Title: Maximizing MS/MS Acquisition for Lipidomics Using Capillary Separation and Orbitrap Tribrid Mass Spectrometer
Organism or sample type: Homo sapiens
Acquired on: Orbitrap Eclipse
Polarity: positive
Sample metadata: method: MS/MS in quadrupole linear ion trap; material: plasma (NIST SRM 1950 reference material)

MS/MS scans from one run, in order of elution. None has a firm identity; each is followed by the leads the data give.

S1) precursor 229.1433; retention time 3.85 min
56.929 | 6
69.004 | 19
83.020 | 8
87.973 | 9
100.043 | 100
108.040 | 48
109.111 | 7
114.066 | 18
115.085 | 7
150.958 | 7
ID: Tentative composition C12H21O4+. Another ion of the same compound would help confirm this. Some main peaks are unassigned, so the spectrum may be mixed.

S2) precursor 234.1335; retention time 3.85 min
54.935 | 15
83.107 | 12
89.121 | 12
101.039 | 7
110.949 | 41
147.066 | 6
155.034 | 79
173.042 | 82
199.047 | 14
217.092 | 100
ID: Tentative composition C10H20NO5+. Some main peaks are unassigned, so the spectrum may be mixed.

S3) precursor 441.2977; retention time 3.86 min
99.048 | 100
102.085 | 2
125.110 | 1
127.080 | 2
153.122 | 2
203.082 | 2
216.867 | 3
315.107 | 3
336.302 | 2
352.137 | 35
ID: Tentative composition C26H42NaO4+. Some main peaks are unassigned, so the spectrum may be mixed.

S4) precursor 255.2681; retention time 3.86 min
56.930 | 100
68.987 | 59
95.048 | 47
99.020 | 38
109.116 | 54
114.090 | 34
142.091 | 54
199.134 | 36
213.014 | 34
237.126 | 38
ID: Unknown.

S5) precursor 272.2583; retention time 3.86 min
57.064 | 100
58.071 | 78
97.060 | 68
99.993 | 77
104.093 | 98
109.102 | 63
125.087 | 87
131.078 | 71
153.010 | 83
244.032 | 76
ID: Tentative composition C16H34NO2+. Some main peaks are unassigned, so the spectrum may be mixed.

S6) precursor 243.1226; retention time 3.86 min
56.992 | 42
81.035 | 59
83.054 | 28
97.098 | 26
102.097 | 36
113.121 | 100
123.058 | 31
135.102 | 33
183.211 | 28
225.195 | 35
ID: Tentative composition C12H19O5+. Another ion of the same compound would help confirm this. Some main peaks are unassigned, so the spectrum may be mixed.

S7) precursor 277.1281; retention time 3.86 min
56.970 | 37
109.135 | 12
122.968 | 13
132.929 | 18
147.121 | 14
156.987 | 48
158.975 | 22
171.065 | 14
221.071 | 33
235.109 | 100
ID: Not annotated.

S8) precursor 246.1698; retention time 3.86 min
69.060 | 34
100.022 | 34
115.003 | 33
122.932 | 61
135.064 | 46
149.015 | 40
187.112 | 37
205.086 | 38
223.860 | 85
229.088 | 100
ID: Tentative composition C12H24NO4+. Some main peaks are unassigned, so the spectrum may be mixed.

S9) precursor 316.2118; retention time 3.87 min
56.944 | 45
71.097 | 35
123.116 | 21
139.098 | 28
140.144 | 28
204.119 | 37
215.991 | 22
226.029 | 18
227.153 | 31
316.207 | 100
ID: No annotation.

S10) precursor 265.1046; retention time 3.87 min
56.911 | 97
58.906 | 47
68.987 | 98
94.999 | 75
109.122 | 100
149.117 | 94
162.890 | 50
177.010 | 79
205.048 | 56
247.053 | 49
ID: Tentative composition C12H18NaO5+. Another ion of the same compound would help confirm this. Some main peaks are unassigned, so the spectrum may be mixed.

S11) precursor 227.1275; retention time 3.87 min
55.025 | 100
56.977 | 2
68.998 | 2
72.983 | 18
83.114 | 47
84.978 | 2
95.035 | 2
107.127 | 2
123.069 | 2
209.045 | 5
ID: Tentative composition C12H19O4+. Another ion of the same compound would help confirm this. Some main peaks are unassigned, so the spectrum may be mixed.

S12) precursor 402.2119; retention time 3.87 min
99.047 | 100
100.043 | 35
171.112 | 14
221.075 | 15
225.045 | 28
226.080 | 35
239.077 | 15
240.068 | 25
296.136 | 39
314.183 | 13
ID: Likely siloxane background ion. This scan alone may not settle the call.

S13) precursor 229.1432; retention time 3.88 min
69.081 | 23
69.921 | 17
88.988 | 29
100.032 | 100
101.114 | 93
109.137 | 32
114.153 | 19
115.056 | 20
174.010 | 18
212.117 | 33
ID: Tentative composition C12H21O4+. Another ion of the same compound would help confirm this. Some main peaks are unassigned, so the spectrum may be mixed.

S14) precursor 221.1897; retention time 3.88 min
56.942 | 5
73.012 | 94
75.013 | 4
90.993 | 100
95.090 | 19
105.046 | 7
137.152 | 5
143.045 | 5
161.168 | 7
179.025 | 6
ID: Tentative composition C15H25O+. This scan alone may not settle the call. Some main peaks are unassigned, so the spectrum may be mixed.

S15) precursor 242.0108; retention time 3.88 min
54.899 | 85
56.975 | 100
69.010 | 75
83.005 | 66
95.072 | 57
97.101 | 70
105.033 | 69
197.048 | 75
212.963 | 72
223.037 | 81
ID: Not annotated.

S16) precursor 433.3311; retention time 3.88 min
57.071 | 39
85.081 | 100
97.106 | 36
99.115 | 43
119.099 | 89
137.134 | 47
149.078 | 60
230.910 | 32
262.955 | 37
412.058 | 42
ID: Tentative composition C27H45O4+. Some main peaks are unassigned, so the spectrum may be mixed.

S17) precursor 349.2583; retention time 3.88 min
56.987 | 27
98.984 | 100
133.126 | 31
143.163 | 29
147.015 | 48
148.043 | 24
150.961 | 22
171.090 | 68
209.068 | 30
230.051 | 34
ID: Tentative composition C18H37O6+. This scan alone may not settle the call. Some main peaks are unassigned, so the spectrum may be mixed.

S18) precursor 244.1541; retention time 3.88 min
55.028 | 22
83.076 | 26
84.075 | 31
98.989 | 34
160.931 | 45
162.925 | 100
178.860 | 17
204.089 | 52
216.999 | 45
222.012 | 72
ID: Tentative composition C12H22NO4+. Some main peaks are unassigned, so the spectrum may be mixed.

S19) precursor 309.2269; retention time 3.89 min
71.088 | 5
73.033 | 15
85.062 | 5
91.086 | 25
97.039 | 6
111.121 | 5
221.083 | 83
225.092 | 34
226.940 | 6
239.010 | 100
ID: No confident match or formula.

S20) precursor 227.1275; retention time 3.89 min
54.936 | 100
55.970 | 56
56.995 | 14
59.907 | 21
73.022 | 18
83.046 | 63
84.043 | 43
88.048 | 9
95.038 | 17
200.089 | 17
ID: The ion is C12H19O4+. This scan alone may not settle the call. Some main peaks are unassigned, so the spectrum may be mixed.

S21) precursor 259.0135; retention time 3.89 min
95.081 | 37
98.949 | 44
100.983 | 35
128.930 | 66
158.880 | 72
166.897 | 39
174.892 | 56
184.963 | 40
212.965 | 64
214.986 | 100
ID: No annotation.

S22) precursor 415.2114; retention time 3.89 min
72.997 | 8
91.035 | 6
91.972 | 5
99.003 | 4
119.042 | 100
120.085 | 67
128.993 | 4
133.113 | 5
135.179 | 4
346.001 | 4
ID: Tentative composition C24H31O6+. This scan alone may not settle the call. Some main peaks are unassigned, so the spectrum may be mixed.

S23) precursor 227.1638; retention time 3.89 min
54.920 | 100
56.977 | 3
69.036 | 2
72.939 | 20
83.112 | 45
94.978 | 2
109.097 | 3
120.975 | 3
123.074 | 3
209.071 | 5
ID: The ion is C13H23O3+. This scan alone may not settle the call. Some main peaks are unassigned, so the spectrum may be mixed.

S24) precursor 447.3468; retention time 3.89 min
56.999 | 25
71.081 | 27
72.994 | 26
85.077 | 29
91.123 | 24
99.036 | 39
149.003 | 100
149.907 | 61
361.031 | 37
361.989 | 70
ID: Tentative composition C28H47O4+. Some main peaks are unassigned, so the spectrum may be mixed.

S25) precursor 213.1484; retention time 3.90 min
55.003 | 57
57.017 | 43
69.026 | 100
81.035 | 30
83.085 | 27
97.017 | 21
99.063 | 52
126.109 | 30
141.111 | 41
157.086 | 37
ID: Losses from the precursor: C4H8 to 157.086.

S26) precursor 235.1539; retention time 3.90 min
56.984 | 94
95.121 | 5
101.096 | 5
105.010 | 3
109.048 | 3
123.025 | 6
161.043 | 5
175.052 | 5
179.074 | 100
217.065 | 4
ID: The ion is C11H23O5+. This scan alone may not settle the call.

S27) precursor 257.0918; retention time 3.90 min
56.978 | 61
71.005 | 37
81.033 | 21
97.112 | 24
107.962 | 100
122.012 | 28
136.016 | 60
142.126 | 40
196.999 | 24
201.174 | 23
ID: Not annotated.

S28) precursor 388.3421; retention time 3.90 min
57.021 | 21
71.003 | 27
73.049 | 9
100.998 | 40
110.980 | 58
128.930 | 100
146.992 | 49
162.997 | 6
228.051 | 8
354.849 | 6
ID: Tentative composition C22H46NO4+. This scan alone may not settle the call. Some main peaks are unassigned, so the spectrum may be mixed.

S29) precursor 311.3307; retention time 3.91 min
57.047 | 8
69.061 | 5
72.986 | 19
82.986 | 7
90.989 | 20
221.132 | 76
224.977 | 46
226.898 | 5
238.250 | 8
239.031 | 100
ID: Likely siloxane background ion. This scan alone may not settle the call.

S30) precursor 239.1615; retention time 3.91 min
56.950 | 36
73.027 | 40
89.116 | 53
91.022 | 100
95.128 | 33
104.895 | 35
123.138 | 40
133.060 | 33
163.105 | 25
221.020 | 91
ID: No confident match or formula.

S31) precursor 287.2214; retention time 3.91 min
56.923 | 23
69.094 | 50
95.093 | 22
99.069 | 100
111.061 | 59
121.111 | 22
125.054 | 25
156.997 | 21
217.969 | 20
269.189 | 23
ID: Tentative composition C16H31O4+. This scan alone may not settle the call. Some main peaks are unassigned, so the spectrum may be mixed.

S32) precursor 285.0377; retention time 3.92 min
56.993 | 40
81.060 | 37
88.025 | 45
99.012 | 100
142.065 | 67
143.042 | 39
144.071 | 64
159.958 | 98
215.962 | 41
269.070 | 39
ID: Unknown.

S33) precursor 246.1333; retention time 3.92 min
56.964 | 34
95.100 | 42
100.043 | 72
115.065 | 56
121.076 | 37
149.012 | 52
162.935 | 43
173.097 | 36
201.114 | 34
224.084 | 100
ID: No annotation.

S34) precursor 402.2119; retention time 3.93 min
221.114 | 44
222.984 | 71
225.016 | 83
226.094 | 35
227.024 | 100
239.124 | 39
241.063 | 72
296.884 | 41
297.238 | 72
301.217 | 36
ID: Likely siloxane background ion. This scan alone may not settle the call.
